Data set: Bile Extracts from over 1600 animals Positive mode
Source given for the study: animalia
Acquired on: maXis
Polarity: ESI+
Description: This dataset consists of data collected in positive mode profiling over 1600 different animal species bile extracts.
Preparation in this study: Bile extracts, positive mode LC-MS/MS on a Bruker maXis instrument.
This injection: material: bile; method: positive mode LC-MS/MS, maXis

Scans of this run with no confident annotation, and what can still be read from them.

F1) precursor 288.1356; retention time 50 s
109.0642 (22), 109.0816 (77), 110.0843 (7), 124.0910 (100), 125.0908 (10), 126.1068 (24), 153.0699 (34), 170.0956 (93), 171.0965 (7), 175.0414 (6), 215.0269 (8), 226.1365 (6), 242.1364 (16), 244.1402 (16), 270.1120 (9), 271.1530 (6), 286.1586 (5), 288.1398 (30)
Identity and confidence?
Ion formula C15H18N3O3+; adduct and structure open. This scan alone may not settle the call. Some main peaks are unassigned, so the spectrum may be mixed.

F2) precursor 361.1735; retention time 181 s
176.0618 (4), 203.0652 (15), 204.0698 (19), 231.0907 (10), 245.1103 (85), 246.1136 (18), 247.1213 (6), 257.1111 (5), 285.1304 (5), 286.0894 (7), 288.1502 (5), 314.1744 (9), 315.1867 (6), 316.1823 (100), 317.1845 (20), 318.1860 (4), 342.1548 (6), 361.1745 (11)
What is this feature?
Best ion formula, uncertain: C19H25N2O5+. This scan alone may not settle the call. Some main peaks are unassigned, so the spectrum may be mixed.

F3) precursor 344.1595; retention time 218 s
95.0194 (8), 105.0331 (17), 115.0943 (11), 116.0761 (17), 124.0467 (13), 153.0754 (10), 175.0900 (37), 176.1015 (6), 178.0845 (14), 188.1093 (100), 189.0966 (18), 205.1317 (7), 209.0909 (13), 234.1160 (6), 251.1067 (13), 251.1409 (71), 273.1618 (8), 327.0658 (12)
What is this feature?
Ion formula C18H22N3O4+; adduct and structure open. This scan alone may not settle the call. Some main peaks are unassigned, so the spectrum may be mixed.
